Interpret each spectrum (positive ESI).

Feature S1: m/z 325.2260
81.0698 35 / 83.0492 64 "C5H7O+" /
84.0808 57 "C5H10N+" / 86.0964 1000 "C5H12N+" /
91.0542 468 "C7H7+ benzyl/tropylium" / 150.0915 82 "C9H12NO+ (*C(=O)Nc1c(C)cccc1C)" /
233.1649 389 "C14H21N2O+ loss of C7H8" / 289.1810 31 /
325.2292 107 "C21H29N2O+ precursor"
ID: Likely Denatonium, CC[N+](CC)(CC(=O)Nc1c(C)cccc1C)Cc1ccccc1 (C21H29N2O, [M]+). Likely class: Carboxylic acids and derivatives. Estimated probability 0.88. RT = 5.0 min.
Ranked candidates for C21H29N2O [M]+: Denatonium, CC[N+](CC)(CC(=O)Nc1c(C)cccc1C)Cc1ccccc1 (0.88); not listed (0.12)

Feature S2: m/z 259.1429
122.0602 86 "C7H8NO+" / 131.0017 86 /
149.0121 298 / 166.9785 83 /
167.0231 79 / 172.9527 35 /
177.0072 344 / 184.9886 113 /
189.1025 83 "C11H13N2O+ loss of C4H6O" / 195.0176 96 /
214.1234 61 "C14H16NO+ loss of CH3NO" / 216.1384 92 "C14H18NO+ loss of HNCO" /
223.0489 108 / 231.1254 34 /
231.1491 983 "C14H19N2O+ loss of CO" / 242.1185 30 /
259.1442 1000 "C15H19N2O2+ precursor"
ID: Ion formula probably C15H19N2O2+. Estimated probability 0.73. RT = 5.0 min

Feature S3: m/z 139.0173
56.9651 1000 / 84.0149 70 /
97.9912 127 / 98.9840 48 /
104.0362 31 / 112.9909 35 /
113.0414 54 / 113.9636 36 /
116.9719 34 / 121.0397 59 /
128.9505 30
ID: Reads as calcium adduct ion (CaC4H7N2O+). Estimated probability 0.92. RT = 5.0 min

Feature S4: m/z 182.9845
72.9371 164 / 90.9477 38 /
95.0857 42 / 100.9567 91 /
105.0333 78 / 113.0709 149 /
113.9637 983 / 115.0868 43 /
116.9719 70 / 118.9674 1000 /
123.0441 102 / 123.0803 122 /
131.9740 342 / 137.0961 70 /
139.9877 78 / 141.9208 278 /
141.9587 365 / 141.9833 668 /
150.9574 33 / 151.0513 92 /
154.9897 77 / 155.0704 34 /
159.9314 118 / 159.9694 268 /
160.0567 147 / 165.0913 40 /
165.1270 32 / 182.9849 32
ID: Likely inorganic or metal-containing ion. Estimated probability 0.80. RT = 5.0 min

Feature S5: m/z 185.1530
55.0546 141 "C4H7+" / 57.0338 59 "C3H5O+" /
57.0702 183 "C4H9+" / 67.0544 72 "C5H7+" /
69.0700 539 "C5H9+" / 71.0492 87 "C4H7O+" /
71.0856 86 "C5H11+" / 81.0699 184 "C6H9+" /
83.0855 567 "C6H11+" / 84.9598 63 /
93.0699 241 "C7H9+ loss of C4H12O2" / 95.0855 189 "C7H11+ loss of C4H10O2" /
97.0648 167 "C6H9O+ loss of C5H12O" / 97.1012 127 "C7H13+ loss of C4H8O2" /
107.0855 272 "C8H11+ loss of C3H10O2" / 109.1012 166 "C8H13+ loss of C3H8O2" /
111.0804 189 "C7H11O+ loss of C4H10O" / 115.0753 57 "C6H11O2+ loss of C5H10" /
115.0864 63 / 120.9647 54 /
121.1012 206 "C9H13+ loss of C2H8O2" / 123.1167 43 "C9H15+ loss of C2H6O2" /
125.0961 82 "C8H13O+ loss of C3H8O" / 125.1325 69 "C9H17+ loss of C2H4O2" /
149.0121 43 / 149.1325 1000 "C11H17+ loss of 2 H2O" /
167.1431 422 "C11H19O+ loss of H2O" / 185.1531 51 "C11H21O2+ precursor"
ID: Likely delta-Undecalactone, CCCCCCC1CCCC(=O)O1 or a close isomer (C11H20O2, [M+H]+). Estimated probability 0.80. RT = 5.0 min.
Ranked candidates: delta-Undecalactone, CCCCCCC1CCCC(=O)O1 as [M+H]+ (0.31); 11-hydroxyundecanoic acid, O=C(O)CCCCCCCCCCO as [M+H-H2O]+ (0.06); CCCCCCC1(C)CCC(=O)O1 as [M+H]+ (0.04); not listed (0.59)

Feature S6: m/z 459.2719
95.0857 78 "C7H11+" / 99.0440 209 "C5H7O2+" /
109.0648 785 "C7H9O+" / 115.0391 129 "C5H7O3+" /
133.1012 172 "C10H13+" / 145.1010 161 "C11H13+" /
147.1169 196 "C11H15+" / 157.1012 187 "C12H13+" /
159.1169 227 "C12H15+" / 169.1010 66 "C13H13+" /
183.1175 114 "C14H15+" / 195.1165 137 "C15H15+" /
209.1321 174 "C16H17+" / 211.1486 77 "C16H19+" /
213.1644 141 "C16H21+" / 223.1486 73 "C17H19+" /
227.1785 247 "C17H23+" / 241.1948 73 "C18H25+" /
249.1632 127 "C19H21+" / 251.1793 850 "C19H23+" /
257.1888 294 / 267.1727 237 /
269.1900 1000 "C19H25O+" / 279.2101 84 "C21H27+" /
285.1850 729 "C19H25O2+" / 423.2505 150 /
441.2607 241 / 459.2766 312 "C27H39O6+ precursor"
ID: Ion C27H39O6+, likely [M+H]+ of C27H38O6; structure open. Estimated probability 0.78. RT = 5.0 min

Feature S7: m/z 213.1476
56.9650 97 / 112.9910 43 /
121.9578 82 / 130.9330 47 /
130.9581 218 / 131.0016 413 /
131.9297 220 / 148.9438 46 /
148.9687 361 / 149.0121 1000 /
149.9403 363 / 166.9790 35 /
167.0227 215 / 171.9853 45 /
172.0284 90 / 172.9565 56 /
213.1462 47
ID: The ion is C12H21O3+. This scan alone may not settle the call. Much of the strong signal is not assigned to this ion. RT = 5.1 min

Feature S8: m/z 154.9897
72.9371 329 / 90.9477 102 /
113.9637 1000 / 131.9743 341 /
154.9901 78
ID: Likely inorganic or metal-containing ion. Estimated probability 0.80. RT = 5.1 min

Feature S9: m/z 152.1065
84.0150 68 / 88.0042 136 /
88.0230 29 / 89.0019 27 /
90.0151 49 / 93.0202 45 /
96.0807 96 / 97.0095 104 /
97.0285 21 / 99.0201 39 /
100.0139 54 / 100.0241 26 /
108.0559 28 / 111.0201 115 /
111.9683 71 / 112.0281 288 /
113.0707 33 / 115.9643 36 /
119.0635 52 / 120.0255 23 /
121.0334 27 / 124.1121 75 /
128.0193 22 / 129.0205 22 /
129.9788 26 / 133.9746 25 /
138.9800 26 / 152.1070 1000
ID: Ion formula probably C9H14NO+. This spectrum alone may not be enough to confirm it. RT = 5.1 min

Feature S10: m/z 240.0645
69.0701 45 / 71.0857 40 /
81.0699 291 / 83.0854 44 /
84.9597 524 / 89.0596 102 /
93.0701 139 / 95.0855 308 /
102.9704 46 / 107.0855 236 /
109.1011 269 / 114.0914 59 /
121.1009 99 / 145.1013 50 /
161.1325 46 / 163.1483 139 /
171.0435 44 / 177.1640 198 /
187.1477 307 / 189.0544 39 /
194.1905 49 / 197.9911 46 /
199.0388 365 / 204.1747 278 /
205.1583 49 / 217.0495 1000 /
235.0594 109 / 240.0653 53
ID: Small ions: 114.0914 C6H12NO+, 93.0701 C7H9+, 89.0596 C4H9O2+, 81.0699 C6H9+. No formula scored well. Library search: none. RT = 5.1 min

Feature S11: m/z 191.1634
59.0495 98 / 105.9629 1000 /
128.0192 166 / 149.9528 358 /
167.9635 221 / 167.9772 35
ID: Ion formula probably C10H23O3+. This spectrum alone may not be enough to confirm it. Much of the strong signal is not assigned to this ion. RT = 5.1 min

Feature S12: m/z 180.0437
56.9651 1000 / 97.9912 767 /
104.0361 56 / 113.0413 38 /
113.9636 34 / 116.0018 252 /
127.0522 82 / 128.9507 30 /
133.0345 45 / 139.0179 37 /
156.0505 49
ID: Reads as calcium adduct ion (CaC6H10N3O+). Estimated probability 0.94. RT = 5.1 min

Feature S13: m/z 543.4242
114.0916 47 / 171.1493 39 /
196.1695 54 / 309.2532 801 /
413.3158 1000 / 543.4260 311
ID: Formula candidates: C32H55N4O3+ 0.18. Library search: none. RT = 5.1 min

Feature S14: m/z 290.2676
56.0497 15 "C3H6N+" / 57.0701 16 "C4H9+" /
81.0699 21 "C6H9+" / 92.9017 16 /
93.0703 15 "C7H9+" / 95.0023 14 /
95.0853 19 "C7H11+" / 107.0854 26 "C8H11+" /
109.0648 16 "C7H9O+" / 119.0858 18 "C9H11+" /
122.0808 27 "C4H12NO3+" / 133.1023 20 /
149.0123 125 / 177.0071 200 /
186.2216 73 "C12H28N+" / 193.0760 73 /
195.0179 32 / 195.0714 28 /
198.2213 336 "C13H28N+ loss of C3H8O3" / 217.0506 64 /
224.2369 25 "C15H30N+ loss of CH6O3" / 242.2476 73 "C15H32NO+ loss of CH4O2" /
267.0576 25 / 272.2577 151 "C16H34NO2+ loss of H2O" /
290.2687 1000 "C16H36NO3+ precursor"
ID: Ion C16H36NO3+, likely [M+H]+ of C16H35NO3; structure open. Estimated probability 0.83. RT = 5.2 min.
Ranked candidates for C16H35NO3 [M+H]+: 2-(dodecylamino)-2-(hydroxymethyl)propane-1,3-diol, CCCCCCCCCCCCNC(CO)(CO)CO (0.49); CCCCCCCCCCCCNCC(O)C(O)CO (in silico) (0.03); not listed (0.48)

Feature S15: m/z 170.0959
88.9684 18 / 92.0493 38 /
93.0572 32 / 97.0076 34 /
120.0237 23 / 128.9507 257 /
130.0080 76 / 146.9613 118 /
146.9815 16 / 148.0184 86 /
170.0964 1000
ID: Ion formula probably C12H12N+. RT = 5.2 min

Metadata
Source: Equus quagga boehmi
MS platform: Q Exactive
Preparation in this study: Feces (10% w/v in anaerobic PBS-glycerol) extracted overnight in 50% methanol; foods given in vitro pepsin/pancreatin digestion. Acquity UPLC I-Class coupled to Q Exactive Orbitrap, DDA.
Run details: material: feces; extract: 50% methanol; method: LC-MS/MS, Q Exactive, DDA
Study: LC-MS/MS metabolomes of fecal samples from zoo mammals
